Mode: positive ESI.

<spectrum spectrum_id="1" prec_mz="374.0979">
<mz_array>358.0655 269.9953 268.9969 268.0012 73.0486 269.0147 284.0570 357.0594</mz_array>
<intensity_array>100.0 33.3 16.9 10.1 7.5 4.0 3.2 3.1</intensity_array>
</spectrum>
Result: Ranked ion formulas (unconfirmed): C15H18F2N3O4S+ (score 0.60, explains 83%). Top candidate: [M+H]+ of C15H17F2N3O4S. If C15H18F2N3O4S+: main product ions: 358.0655 C14H14F2N3O4S+, 269.9953 C9H5FN3O4S+. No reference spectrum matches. It comes off at 22.7 min.

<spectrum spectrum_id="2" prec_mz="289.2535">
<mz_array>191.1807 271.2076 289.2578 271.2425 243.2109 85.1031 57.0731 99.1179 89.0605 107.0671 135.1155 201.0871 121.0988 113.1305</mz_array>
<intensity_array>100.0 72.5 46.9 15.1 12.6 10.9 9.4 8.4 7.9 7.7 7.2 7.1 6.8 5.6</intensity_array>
<ann>"C14H23+ (loss of C6H10O)" "" "" "C20H31+ (loss of H2O)" "C18H27+ (loss of C2H6O)" "C6H13+" "" "C7H15+" "" "" "C10H15+" "" "" ""</ann>
</spectrum>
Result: Tentative composition C20H33O+. (p = 0.70). It comes off at 22.3 min.

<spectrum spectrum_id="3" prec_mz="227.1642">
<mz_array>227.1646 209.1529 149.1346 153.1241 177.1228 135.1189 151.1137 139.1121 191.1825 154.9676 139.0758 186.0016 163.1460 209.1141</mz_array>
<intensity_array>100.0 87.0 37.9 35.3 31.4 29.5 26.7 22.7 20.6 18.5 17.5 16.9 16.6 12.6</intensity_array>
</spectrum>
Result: Ion C13H23O3+, likely [M+H]+ of C13H22O3; structure open. It comes off at 22.7 min.

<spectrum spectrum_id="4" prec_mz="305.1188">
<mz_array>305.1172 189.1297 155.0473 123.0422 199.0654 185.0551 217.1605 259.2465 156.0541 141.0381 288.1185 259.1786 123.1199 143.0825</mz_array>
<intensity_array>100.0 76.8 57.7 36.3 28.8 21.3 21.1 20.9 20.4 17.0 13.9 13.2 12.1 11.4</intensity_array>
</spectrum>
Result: Formula: undetermined. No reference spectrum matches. It comes off at 25.5 min.

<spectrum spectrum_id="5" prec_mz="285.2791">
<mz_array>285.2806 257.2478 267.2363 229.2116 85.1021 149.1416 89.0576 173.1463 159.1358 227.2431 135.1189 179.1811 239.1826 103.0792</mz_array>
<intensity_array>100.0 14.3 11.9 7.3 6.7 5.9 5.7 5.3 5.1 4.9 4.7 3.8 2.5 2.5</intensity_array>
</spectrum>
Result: Ion C18H37O2+, likely [M+H]+ of C18H36O2; structure open. It comes off at 25.4 min.

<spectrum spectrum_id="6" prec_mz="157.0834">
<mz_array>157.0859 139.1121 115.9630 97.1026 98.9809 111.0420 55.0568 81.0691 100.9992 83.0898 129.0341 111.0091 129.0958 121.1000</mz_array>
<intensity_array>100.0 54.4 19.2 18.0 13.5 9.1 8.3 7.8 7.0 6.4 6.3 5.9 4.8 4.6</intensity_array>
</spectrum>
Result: Mass differences fit C2H6O to 111.0420. Formula: undetermined. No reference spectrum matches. It comes off at 22.7 min.

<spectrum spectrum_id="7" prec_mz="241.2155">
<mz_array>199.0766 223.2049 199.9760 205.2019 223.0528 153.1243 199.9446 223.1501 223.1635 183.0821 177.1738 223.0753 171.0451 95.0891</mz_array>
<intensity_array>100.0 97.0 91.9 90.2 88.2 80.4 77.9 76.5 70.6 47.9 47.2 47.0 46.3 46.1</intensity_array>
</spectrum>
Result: Mass differences fit H2O to 223.2049. Formula: undetermined. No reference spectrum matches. It comes off at 22.8 min.

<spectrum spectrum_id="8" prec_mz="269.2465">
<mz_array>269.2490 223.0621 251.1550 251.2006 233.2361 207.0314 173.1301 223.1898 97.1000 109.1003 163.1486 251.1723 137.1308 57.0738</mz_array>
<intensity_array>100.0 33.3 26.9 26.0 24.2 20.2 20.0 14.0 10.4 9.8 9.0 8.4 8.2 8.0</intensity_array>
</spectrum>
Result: Tentative composition C17H33O2+. It comes off at 23.1 min.

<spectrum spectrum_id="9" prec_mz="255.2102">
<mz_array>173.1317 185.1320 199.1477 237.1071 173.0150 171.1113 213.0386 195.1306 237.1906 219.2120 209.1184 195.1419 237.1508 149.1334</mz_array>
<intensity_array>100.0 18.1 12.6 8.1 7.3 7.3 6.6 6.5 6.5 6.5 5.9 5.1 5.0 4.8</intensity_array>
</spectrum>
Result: Mass differences fit C4H8 to 199.1477. Ranked ion formulas (unconfirmed): C19H27+ (score 0.73, explains 43%). If C19H27+: assigned ions: 199.1477 C15H19+, 185.1320 C14H17+, 173.1317 C13H17+, 149.1334 C11H17+. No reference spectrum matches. It comes off at 22.9 min.

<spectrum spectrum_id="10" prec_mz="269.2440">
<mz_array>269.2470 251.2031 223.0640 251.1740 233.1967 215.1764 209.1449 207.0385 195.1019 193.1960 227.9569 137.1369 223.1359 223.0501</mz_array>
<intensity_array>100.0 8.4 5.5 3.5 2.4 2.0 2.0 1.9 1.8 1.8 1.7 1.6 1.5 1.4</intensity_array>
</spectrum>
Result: Formula: undetermined. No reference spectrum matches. It comes off at 22.4 min.

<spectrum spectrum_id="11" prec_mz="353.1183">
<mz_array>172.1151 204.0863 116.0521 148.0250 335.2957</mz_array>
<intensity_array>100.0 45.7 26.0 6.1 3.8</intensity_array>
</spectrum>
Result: Ranked ion formulas (unconfirmed): C16H21N2O5S+ (score 0.10, explains 84%). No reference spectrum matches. It comes off at 24.7 min.

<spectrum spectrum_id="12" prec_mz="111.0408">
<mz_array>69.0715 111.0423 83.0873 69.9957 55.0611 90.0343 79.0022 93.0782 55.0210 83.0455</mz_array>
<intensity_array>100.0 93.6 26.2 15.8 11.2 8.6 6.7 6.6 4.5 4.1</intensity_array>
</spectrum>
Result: Formula: undetermined. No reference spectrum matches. It comes off at 22.5 min.

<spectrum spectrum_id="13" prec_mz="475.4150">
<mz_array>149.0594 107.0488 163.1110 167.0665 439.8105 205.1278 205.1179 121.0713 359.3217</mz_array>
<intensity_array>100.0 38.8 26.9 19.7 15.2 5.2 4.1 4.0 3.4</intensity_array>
<ann>"C9H9O2+" "C7H7O+" "C11H15O+" "" "" "" "" "" ""</ann>
</spectrum>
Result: [M+H]+ of C31H54O3; a weak lead is octadecyl 3-(3-tert-butyl-4-hydroxyphenyl)propanoate, CCCCCCCCCCCCCCCCCCOC(=O)CCc1ccc(O)c(C(C)(C)C)c1 or something close to it. (p = 0.52). It comes off at 28.4 min.
Possible structures for C31H54O3 [M+H]+ (probability): octadecyl 3-(3-tert-butyl-4-hydroxyphenyl)propanoate, CCCCCCCCCCCCCCCCCCOC(=O)CCc1ccc(O)c(C(C)(C)C)c1: 42%; tetradecyl 3-(3,5-ditert-butyl-4-hydroxyphenyl)propanoate, CCCCCCCCCCCCCCOC(=O)CCc1cc(C(C)(C)C)c(O)c(C(C)(C)C)c1: 4%; not listed: 54%

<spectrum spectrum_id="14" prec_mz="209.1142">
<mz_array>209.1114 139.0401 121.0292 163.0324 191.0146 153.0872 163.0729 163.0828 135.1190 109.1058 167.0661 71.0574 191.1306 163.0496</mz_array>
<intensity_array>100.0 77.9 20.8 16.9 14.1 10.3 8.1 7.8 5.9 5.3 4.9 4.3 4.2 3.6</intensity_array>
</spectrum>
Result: Mass differences fit C2H6O to 163.0729. Ranked ion formulas (unconfirmed): C12H17O3+ (score 0.12, explains 30%). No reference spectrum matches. It comes off at 22.8 min.

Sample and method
MS platform: TripleTOF 5600
Run type: medium control
Material: culture medium
Method: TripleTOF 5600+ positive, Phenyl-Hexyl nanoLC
Treatment: 1 M NaCl (optimal)
Title: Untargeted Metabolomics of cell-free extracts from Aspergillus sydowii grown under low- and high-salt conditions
